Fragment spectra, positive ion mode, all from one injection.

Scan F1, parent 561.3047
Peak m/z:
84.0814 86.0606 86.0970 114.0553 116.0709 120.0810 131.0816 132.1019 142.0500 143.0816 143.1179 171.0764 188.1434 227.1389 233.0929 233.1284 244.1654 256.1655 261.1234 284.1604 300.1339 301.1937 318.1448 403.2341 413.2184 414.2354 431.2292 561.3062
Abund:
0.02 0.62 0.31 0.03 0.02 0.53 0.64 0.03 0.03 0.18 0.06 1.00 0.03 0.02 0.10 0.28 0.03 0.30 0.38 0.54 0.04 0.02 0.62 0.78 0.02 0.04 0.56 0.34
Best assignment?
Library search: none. Tentative formulas, best first: C27H41N6O7+ 0.21. Small ions: 171.0764 C7H11N2O3+, 143.0816 C6H11N2O2+, 131.0816 C5H11N2O2+, 120.0810 C8H10N+, 86.0970 C5H12N+, 86.0606 C4H8NO+. It comes off at 3.1 min.

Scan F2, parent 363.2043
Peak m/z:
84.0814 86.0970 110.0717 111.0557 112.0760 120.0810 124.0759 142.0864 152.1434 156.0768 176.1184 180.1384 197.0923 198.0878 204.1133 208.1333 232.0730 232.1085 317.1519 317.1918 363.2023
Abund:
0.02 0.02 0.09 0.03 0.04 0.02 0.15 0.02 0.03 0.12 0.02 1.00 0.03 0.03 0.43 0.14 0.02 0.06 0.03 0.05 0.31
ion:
- - [C5H8N3+] - [C6H10NO+] - [C7H10NO+] - - [C6H10N3O2+] - [C11H18NO+ loss of C7H9N3O3] - - [C11H14N3O+ loss of C7H13NO3] [C12H18NO2+ loss of C6H9N3O2] - [C12H14N3O2+ loss of C6H13NO2] - - [C18H27N4O4+ (precursor)]
What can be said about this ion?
Ion formula probably C18H27N4O4+. This ion alone may not settle the call. It comes off at 3.1 min.

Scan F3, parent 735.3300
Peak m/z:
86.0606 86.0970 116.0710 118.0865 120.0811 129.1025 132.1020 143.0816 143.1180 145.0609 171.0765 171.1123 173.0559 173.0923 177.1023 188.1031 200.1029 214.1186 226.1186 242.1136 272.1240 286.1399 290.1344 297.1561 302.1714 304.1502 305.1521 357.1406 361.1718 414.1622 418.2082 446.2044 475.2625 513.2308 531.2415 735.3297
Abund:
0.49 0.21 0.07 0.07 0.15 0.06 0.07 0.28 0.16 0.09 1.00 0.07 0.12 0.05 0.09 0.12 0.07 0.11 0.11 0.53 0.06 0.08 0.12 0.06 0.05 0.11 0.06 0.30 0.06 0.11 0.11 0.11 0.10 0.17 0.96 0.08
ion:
[C4H8NO+] [C5H12N+] [C5H10NO2+] [C5H12NO2+] [C8H10N+] [C6H13N2O+] [C6H14NO2+] [C6H11N2O2+] [C7H15N2O+] [C5H9N2O3+] [C7H11N2O3+] [C8H15N2O2+] [C6H9N2O4+] [C7H13N2O3+] [C10H13N2O+] [C7H14N3O3+] [C8H14N3O3+] [C9H16N3O3+] [C10H16N3O3+] [C10H16N3O4+] [C11H18N3O5+] - [C11H20N3O6+] - - - - - - - - - - - - [C32H47N8O12+ (precursor)]
What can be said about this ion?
Likely formula C32H46N8O12 ([M+H]+, ion C32H47N8O12+). It comes off at 3.2 min.
Ranked candidates for C32H46N8O12 [M+H]+: 14% CC(NC(=O)CNC(=O)C1CC(O)CN1C(=O)C(Cc1ccccc1)NC(=O)CN)C(=O)NC(CC(=O)O)C(=O)NCC(=O)NC(C(=O)O)C(C)C (in silico); 86% none of these

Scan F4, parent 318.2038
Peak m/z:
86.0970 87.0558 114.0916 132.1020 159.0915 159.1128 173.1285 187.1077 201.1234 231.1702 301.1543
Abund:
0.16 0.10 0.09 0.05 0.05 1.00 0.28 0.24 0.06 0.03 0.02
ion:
[C5H12N+] [C3H7N2O+] [C6H12NO+] [C6H14NO2+ loss of C8H14N2O3] [C10H11N2+ loss of C4H17NO5] [C7H15N2O2+ loss of C7H13NO3] [C8H17N2O2+ loss of C6H11NO3] [C8H15N2O3+ loss of C6H13NO2] [C9H17N2O3+ loss of C5H11NO2] - -
What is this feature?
Likely formula C14H27N3O5 ([M+H]+, ion C14H28N3O5+). Likely class: Carboxylic acids and derivatives. It comes off at 3.2 min.
Ranked candidates for C14H27N3O5 [M+H]+: 25% Ser-Val-Leu, CC(C)CC(NC(=O)C(NC(=O)C(N)CO)C(C)C)C(=O)O; 12% Ser-Val-Ile, CCC(C)C(NC(=O)C(NC(=O)C(N)CO)C(C)C)C(=O)O; 63% none of these

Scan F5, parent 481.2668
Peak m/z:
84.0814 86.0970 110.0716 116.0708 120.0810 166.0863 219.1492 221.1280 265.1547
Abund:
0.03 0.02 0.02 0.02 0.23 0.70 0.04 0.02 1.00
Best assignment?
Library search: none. Tentative formulas, best first: C23H37N4O7+ 0.16. Small ions: 120.0810 C8H10N+. It comes off at 3.2 min.

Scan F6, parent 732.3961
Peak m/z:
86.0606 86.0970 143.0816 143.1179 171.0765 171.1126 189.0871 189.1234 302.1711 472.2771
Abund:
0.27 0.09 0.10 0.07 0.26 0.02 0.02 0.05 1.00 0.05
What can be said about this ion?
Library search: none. Formula: undetermined. Small ions: 171.0765 C7H11N2O3+, 143.0816 C6H11N2O2+, 86.0970 C5H12N+, 86.0606 C4H8NO+. It comes off at 3.2 min.

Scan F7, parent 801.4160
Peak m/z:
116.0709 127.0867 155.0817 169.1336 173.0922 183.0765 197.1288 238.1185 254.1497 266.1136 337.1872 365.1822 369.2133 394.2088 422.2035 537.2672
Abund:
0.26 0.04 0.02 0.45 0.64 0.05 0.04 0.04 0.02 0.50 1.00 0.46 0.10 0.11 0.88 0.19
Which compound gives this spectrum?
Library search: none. Formula: undetermined. Small ions: 173.0922 C7H13N2O3+, 116.0709 C5H10NO2+. It comes off at 3.2 min.

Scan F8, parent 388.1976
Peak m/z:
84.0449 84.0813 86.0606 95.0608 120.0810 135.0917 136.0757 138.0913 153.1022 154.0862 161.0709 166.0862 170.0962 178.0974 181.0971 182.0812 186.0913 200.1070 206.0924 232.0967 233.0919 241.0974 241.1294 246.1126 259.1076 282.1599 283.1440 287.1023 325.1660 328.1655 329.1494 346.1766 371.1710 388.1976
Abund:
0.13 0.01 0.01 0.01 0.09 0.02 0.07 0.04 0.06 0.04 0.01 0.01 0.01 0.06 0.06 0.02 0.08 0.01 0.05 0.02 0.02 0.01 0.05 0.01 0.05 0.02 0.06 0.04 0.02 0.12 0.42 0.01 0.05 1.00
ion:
[C4H6NO+] - - - [C8H10N+] - [C8H10NO+] [C8H12NO+] [C8H13N2O+] [C8H12NO2+] - - - [C9H12N3O+] [C9H13N2O2+] [C9H12NO3+] [C12H12NO+] - [C10H12N3O2+ loss of C9H14N2O2] [C13H14NO3+ loss of C6H12N4O] [C12H13N2O3+ loss of C7H13N3O] - [C10H17N4O3+ loss of C9H9NO] - [C14H15N2O3+ loss of C5H11N3O] [C17H20N3O+ loss of C2H6N2O3] [C17H19N2O2+ loss of C2H7N3O2] [C15H15N2O4+ loss of C4H11N3] - [C18H22N3O3+ loss of CH4N2O] [C18H21N2O4+ loss of CH5N3] - [C19H23N4O4+ loss of NH3] [C19H26N5O4+ (precursor)]
What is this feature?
Likely formula C19H25N5O4 ([M+H]+, ion C19H26N5O4+). Likely class: Carboxylic acids and derivatives. It comes off at 3.2 min.

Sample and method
Organism or sample type: Alteromonas
Instrument: Q Exactive
Extract: PPL SPE, not acidified
Genotype: wild type
Medium: iron-supplemented medium
Project: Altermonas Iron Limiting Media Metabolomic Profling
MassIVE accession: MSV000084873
